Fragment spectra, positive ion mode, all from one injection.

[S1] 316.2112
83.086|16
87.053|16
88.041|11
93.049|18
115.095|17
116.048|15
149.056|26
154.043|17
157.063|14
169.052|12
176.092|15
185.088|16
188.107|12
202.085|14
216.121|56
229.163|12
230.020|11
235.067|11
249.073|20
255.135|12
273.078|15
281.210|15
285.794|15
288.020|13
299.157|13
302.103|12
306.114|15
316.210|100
Ion formula probably C16H30NO5+. This scan alone may not settle the call. Retention time: 1.9 min.

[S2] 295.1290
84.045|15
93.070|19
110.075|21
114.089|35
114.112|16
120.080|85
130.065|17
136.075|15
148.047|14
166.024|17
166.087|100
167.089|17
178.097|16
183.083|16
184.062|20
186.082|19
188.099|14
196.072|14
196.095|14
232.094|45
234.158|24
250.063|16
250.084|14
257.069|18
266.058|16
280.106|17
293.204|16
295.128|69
[M+H]+ of C14H18N2O5; best candidate, uncertain: Glutamylphenylalanine, NC(CCC(=O)NC(Cc1ccccc1)C(=O)O)C(=O)O. Class: Carboxylic acids and derivatives. (p = 0.62). Retention time: 2.0 min.
Ranked candidates for C14H18N2O5 [M+H]+: Glutamylphenylalanine, NC(CCC(=O)NC(Cc1ccccc1)C(=O)O)C(=O)O (0.62) | not listed (0.38)
Annotated peaks: 84.045: C4H6NO+ | 93.070: C7H9+ | 120.080: C8H10N+ | 130.065: C9H8N+ | 136.075: C8H10NO+ | 166.087: C9H12NO2+ | 183.083: C13H11O+ | 184.062: C8H10NO4+ | 232.094: C13H14NO3+ | 295.128: C14H19N2O5+ precursor

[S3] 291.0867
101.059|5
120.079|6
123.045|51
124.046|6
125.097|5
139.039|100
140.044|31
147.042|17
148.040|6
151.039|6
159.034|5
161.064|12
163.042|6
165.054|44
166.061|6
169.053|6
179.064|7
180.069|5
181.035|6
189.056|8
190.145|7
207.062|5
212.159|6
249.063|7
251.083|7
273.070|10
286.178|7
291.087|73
Ion C15H15O6+, likely [M+H]+ of C15H14O6; structure open. Class: Flavonoids. (p = 0.71). Retention time: 2.1 min.
Ranked candidates for C15H14O6 [M+H]+: epicatechin, Oc1cc(O)c2c(c1)OC(c1ccc(O)c(O)c1)C(O)C2 (0.24) | 2-(2,3-dihydroxyphenyl)-3,4-dihydro-2H-chromene-3,5,7-triol, Oc1cc(O)c2c(c1)OC(c1cccc(O)c1O)C(O)C2 (0.06) | not listed (0.70)
Annotated peaks: 101.059: C5H9O2+ | 123.045: C7H7O2+ | 139.039: C7H7O3+ | 147.042: C9H7O2+ | 151.039: C8H7O3+ | 165.054: C9H9O3+ | 189.056: C11H9O3+ | 291.087: C15H15O6+ precursor

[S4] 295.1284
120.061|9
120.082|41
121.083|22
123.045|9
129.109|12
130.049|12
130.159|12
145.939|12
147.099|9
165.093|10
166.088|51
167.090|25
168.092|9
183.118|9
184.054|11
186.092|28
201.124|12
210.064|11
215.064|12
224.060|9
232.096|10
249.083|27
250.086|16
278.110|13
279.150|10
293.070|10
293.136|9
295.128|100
The ion is C14H19N2O5+. This scan alone may not settle the call. Retention time: 1.9 min.

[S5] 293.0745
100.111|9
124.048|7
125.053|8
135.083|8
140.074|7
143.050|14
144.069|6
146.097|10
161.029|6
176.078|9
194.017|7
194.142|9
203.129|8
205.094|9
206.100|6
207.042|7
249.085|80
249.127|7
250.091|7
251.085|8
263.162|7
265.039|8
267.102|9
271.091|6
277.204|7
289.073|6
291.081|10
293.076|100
Losses from the precursor: CO2 to 249.085. No confident formula. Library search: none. Retention time: 2.0 min.

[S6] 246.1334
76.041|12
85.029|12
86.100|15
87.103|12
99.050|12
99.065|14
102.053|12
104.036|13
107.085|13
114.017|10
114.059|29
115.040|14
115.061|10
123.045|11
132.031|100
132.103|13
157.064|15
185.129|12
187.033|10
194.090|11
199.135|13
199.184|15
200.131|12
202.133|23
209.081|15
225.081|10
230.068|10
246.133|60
Ion formula probably C11H20NO5+. This scan alone may not settle the call. (p = 0.70). Retention time: 2.0 min.
Annotated peaks: 76.041: C2H6NO2+ | 85.029: C4H5O2+ | 104.036: C3H6NO3+ | 107.085: C8H11+ | 115.040: C5H7O3+ | 123.045: C7H7O2+ | 132.031: C4H6NO4+ | 132.103: C6H14NO2+ | 157.064: C11H9O+ | 246.133: C11H20NO5+ precursor

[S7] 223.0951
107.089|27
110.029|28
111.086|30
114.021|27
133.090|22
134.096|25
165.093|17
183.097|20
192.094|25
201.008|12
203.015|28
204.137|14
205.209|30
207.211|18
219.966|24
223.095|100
Ion formula probably C10H16NaO4+. This scan alone may not settle the call. Some main peaks are unassigned, so the spectrum may be mixed. Retention time: 1.9 min.

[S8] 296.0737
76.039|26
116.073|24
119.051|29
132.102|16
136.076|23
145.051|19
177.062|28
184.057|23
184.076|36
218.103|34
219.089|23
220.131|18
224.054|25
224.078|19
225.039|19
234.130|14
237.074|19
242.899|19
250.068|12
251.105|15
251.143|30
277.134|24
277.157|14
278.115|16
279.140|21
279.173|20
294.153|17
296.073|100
Losses from the precursor: CH2O2 to 250.068. Small ions: 76.039 C2H6NO2+. No confident formula. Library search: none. Retention time: 2.1 min.

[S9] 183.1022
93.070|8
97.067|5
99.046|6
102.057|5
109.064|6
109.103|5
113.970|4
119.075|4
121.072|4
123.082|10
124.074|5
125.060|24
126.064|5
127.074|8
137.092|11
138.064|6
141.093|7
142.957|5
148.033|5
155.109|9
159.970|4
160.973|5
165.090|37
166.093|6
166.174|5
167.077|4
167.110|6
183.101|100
Ion C10H15O3+, likely [M+H]+ of C10H14O3; structure open. Retention time: 2.0 min.

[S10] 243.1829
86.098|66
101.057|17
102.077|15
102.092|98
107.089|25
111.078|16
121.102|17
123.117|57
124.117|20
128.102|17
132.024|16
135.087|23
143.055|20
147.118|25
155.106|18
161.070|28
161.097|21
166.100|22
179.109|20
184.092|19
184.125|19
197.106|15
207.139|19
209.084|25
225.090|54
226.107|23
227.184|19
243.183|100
Small ions: 121.102 C9H13+, 86.098 C5H12N+. No confident formula. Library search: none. Retention time: 2.1 min.

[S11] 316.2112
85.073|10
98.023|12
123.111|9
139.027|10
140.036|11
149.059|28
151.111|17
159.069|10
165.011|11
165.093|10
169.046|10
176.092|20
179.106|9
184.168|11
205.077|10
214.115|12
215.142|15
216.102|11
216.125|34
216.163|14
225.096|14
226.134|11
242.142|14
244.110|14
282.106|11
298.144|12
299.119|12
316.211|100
Ion formula probably C16H30NO5+. This scan alone may not settle the call. Retention time: 1.9 min.

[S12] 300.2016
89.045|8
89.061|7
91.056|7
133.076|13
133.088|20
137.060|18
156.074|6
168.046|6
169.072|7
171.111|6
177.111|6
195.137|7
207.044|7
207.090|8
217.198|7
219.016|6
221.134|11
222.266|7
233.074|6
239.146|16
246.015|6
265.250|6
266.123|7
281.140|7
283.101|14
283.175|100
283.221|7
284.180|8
[M+NH4]+ of C12H26O7, probably Hexaethylene glycol, OCCOCCOCCOCCOCCOCCO. Class: Organooxygen compounds. This scan alone may not settle the call. (p = 0.86). Retention time: 2.1 min.
Ranked candidates for C12H26O7 [M+NH4]+: Hexaethylene glycol, OCCOCCOCCOCCOCCOCCO (0.86) | not listed (0.14)
Annotated peaks: 89.061: C4H9O2+ | 91.056: C7H7+ | 137.060: C8H9O2+ | 169.072: C5H13O6+ | 283.175: C12H27O7+

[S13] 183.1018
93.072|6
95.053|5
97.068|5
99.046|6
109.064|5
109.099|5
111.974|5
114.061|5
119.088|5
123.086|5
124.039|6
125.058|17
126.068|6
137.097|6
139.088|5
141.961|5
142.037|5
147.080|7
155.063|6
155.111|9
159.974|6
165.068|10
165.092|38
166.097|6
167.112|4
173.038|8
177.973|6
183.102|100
Ion C10H15O3+, likely [M+H]+ of C10H14O3; structure open. Retention time: 2.0 min.

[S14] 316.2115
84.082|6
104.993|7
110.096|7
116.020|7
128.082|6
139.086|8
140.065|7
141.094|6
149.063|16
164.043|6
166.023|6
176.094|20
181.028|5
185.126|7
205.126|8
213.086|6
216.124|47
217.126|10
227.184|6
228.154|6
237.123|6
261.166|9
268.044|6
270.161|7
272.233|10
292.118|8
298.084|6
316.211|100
Ion formula probably C16H30NO5+. This scan alone may not settle the call. Retention time: 2.0 min.

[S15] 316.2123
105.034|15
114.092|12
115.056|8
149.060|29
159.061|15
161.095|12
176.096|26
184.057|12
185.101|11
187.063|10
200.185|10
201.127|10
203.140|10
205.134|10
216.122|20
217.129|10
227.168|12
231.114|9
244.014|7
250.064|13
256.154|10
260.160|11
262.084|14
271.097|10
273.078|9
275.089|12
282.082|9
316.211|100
Ion formula probably C16H30NO5+. This scan alone may not settle the call. Retention time: 1.9 min.

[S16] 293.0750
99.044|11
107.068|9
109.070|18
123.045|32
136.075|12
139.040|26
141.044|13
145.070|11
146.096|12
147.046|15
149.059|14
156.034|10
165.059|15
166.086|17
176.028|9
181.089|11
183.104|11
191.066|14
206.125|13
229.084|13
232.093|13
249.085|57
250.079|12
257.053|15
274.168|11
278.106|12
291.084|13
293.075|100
Losses from the precursor: 2 H2O to 257.053, CO2 to 249.085. Tentative formulas, best first: C13H13N2O6+, score 0.10. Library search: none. Retention time: 2.0 min.

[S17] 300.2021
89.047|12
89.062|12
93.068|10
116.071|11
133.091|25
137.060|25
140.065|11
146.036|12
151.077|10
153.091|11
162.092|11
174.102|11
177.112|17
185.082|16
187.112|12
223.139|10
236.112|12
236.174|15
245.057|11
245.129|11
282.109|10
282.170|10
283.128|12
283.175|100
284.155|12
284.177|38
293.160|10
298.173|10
The ion is C12H30NO7+. This scan alone may not settle the call. Retention time: 2.1 min.

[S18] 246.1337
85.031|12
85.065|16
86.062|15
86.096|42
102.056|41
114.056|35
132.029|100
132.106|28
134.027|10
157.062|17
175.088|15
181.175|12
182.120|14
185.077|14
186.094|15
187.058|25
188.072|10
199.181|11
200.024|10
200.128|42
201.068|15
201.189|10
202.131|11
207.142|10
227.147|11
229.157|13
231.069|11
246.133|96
Ion formula probably C11H20NO5+. (p = 0.81). Retention time: 2.1 min.
Ranked candidates for C11H19NO5 [M+H]+: 2-(4-carboxybutanoylamino)-4-methylpentanoic acid, CC(C)CC(NC(=O)CCCC(=O)O)C(=O)O (0.13) | not listed (0.87)
Annotated peaks: 85.065: C5H9O+ | 86.096: C5H12N+ | 102.056: C4H8NO2+ | 114.056: C5H8NO2+ | 132.029: C4H6NO4+ | 182.120: C10H16NO2+ | 187.058: C8H11O5+ | 200.128: C10H18NO3+ | 246.133: C11H20NO5+ precursor

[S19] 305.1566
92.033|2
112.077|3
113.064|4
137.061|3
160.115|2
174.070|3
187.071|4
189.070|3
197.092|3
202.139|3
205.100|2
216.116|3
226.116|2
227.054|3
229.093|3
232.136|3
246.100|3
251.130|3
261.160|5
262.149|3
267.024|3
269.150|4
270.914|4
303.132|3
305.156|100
The ion is C12H26NaO7+. This ion alone may not settle the call. Retention time: 2.1 min.

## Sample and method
Organism or sample type: Homo sapiens
Acquired on: maXis
Preparation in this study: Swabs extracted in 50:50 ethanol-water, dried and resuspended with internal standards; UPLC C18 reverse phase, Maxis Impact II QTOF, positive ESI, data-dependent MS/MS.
Run details: material: skin swab, lower back; method: reverse phase C18, positive ESI, Maxis Impact II; time: Week 10; clinical group: healthy
Title: Lululemon clothes study
Keywords: clothes, beauty
